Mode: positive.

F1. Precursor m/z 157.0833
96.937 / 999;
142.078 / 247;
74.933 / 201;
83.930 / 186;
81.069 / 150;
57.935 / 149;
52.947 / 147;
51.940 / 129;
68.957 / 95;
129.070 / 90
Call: No confident match or formula.

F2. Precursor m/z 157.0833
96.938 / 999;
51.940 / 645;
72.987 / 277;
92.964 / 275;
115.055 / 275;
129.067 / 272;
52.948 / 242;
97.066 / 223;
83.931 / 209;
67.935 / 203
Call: No confident match or formula.

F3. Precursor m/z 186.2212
186.221 / 999 <C12H28N+ (precursor)>;
130.159 / 330 <C8H20N+ (loss of C4H8)>;
57.070 / 227 <C4H9+>;
41.040 / 129;
74.097 / 129 <C4H12N+>;
138.981 / 65;
72.081 / 61 <C4H10N+>;
143.077 / 47;
43.055 / 44 <C3H7+>;
56.965 / 43
Call: Tentative composition C12H28N+. The call may need more than this one scan.

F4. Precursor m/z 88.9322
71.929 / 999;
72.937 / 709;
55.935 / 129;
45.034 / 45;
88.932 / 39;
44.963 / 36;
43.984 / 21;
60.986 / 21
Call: Reads as inorganic or metal-containing ion.

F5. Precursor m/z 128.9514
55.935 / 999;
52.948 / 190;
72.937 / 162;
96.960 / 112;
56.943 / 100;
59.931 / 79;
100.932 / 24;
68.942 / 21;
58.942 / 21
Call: Reads as inorganic or metal-containing ion.

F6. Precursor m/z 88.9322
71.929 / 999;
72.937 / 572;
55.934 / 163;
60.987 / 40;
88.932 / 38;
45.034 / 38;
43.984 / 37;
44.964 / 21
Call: Reads as inorganic or metal-containing ion.

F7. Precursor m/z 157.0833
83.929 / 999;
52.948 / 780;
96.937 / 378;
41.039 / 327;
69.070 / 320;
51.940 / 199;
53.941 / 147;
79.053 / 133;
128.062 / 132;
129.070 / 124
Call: Not annotated.

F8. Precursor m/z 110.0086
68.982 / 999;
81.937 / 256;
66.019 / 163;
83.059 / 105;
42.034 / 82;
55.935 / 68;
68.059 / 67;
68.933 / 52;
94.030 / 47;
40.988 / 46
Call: Reads as inorganic or metal-containing ion.

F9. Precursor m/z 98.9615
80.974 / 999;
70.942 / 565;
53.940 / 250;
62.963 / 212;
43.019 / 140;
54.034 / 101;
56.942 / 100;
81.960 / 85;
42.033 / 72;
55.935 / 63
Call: Reads as inorganic or metal-containing ion.

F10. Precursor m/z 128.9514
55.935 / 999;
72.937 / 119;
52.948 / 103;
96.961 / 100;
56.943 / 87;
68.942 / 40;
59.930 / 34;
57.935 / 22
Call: Reads as inorganic or metal-containing ion.

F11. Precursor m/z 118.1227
59.073 / 999;
58.065 / 898 <C3H8N+ (loss of C3H8O)>;
44.050 / 262 <C2H6N+ (loss of C4H10O)>;
72.081 / 212 <C4H10N+ (loss of C2H6O)>;
72.937 / 171;
45.034 / 138 <C2H5O+ (loss of C4H11N)>;
100.112 / 129 <C6H14N+ (loss of H2O)>;
118.122 / 95 <C6H16NO+ (precursor)>;
74.097 / 92 <C4H12N+ (loss of C2H4O)>;
71.929 / 75
Call: [M+H]+ of C6H15NO, probably N,N-Diethylethanolamine, CCN(CC)CCO. Class: Organonitrogen compounds.
Candidates for C6H15NO [M+H]+, with the chance of each: N,N-Diethylethanolamine, CCN(CC)CCO: 78%; other: 22%

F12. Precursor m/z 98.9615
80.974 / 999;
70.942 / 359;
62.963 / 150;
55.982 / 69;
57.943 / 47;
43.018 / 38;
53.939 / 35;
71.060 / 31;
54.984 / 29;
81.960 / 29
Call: Reads as inorganic or metal-containing ion.

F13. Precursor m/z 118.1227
59.073 / 999;
58.065 / 701 <C3H8N+ (loss of C3H8O)>;
44.050 / 275 <C2H6N+ (loss of C4H10O)>;
72.081 / 141 <C4H10N+ (loss of C2H6O)>;
118.122 / 111 <C6H16NO+ (precursor)>;
100.112 / 103 <C6H14N+ (loss of H2O)>;
72.935 / 100;
45.034 / 70 <C2H5O+ (loss of C4H11N)>;
73.938 / 58;
74.097 / 53 <C4H12N+ (loss of C2H4O)>
Call: [M+H]+ of C6H15NO, probably N,N-Diethylethanolamine, CCN(CC)CCO. Class: Organonitrogen compounds.
Candidates for C6H15NO [M+H]+, with the chance of each: N,N-Diethylethanolamine, CCN(CC)CCO: 79%; other: 21%

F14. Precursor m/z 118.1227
58.066 / 999 <C3H8N+ (loss of C3H8O)>;
59.073 / 940;
44.050 / 238 <C2H6N+ (loss of C4H10O)>;
72.081 / 163 <C4H10N+ (loss of C2H6O)>;
45.034 / 122 <C2H5O+ (loss of C4H11N)>;
72.934 / 118;
100.113 / 108 <C6H14N+ (loss of H2O)>;
118.121 / 72 <C6H16NO+ (precursor)>;
46.065 / 66 <C2H8N+ (loss of C4H8O)>;
71.929 / 59
Call: [M+H]+ of C6H15NO, probably N,N-Diethylethanolamine, CCN(CC)CCO. Class: Organonitrogen compounds.
Candidates for C6H15NO [M+H]+, with the chance of each: N,N-Diethylethanolamine, CCN(CC)CCO: 79%; other: 21%

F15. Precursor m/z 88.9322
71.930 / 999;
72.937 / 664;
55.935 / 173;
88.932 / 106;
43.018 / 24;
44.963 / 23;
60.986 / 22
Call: Reads as inorganic or metal-containing ion.

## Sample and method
Source: Homo sapiens
Instrument: 6545 Q-TOF LC/MS
Title: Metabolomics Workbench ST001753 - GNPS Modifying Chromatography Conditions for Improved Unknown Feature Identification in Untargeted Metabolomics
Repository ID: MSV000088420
